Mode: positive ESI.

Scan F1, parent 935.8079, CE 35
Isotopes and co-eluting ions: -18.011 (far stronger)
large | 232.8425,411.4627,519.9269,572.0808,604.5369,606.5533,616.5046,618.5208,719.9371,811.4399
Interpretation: Best ion formula, uncertain: C61H107O6+. A better scan would help confirm this. Eluted at 10.5 min.

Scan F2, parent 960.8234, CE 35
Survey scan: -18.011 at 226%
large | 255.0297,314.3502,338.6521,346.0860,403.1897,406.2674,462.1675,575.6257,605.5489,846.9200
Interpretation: Best ion formula, uncertain: C59H110NO8+. A better scan would help confirm this. Eluted at 10.5 min.

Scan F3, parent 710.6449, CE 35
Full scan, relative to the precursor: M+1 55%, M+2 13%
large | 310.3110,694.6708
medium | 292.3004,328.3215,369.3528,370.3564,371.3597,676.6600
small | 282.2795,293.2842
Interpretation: Best ion formula, uncertain: C47H84NO3+. A better scan would help confirm this. Much of the strong signal is not assigned to this ion. Eluted at 10.5 min.

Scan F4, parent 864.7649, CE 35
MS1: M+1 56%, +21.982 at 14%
large | 549.4882 [C35H65O4+],551.5034 [C35H67O4+],573.4878,577.5197 [C37H69O4+],829.7282 [C53H97O6+ (loss of H2O + NH3)]
medium | 95.0853 [C7H11+],261.2212 [C18H29O+],547.4729 [C35H63O4+],575.5027 [C37H67O4+],591.4936
Interpretation: Ion formula C53H102NO7+; adduct and structure open. Likely class: Glycerolipids. Eluted at 10.5 min.

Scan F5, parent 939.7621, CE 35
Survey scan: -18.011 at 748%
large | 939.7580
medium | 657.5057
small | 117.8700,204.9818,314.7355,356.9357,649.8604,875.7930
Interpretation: Best ion formula, uncertain: C57H104NaO8+. A better scan would help confirm this. Eluted at 10.5 min.

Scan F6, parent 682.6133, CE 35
large | 369.3524 [C27H45+]
medium | 147.1168 [C11H15+],161.1325 [C12H17+],367.3370 [C27H43+]
small | 81.0698 [C6H9+],89.0596,95.0855 [C7H11+],109.1011 [C8H13+],135.1168 [C10H15+],175.1481 [C13H19+]
Interpretation: Probably CE 18:2;O, C45H76O3, as [M+NH4]+. The spectrum may be mixed. Eluted at 10.5 min.

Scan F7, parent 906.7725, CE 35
large | 293.2112 [C18H29O3+],577.5206 [C37H69O4+],579.5336 [C37H71O4+],605.4777 [C37H65O6+],633.5084 [C39H69O6+]
medium | 404.3166 [C25H42NO3+],546.5250 [C36H68NO2+],653.4993 [C38H69O8+],814.0388,888.4204
Interpretation: Ion formula C55H104NO8+; adduct and structure open. Likely class: Glycerolipids. A better scan would help confirm this. The spectrum may be mixed. Eluted at 10.5 min.

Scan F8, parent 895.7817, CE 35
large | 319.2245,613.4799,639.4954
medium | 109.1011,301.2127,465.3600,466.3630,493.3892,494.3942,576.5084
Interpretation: Low-mass fragments fit 109.1011 C8H13+. Eluted at 10.5 min.

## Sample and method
Organism or sample type: Homo sapiens
Mass spectrometer: Obitrap ID-X Tribrid
Method: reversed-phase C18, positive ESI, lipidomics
Material: tibial bone
Decomposition stage: Skeletonised
Time: 834 days post-mortem
Clinical group: deceased body donor
Dataset: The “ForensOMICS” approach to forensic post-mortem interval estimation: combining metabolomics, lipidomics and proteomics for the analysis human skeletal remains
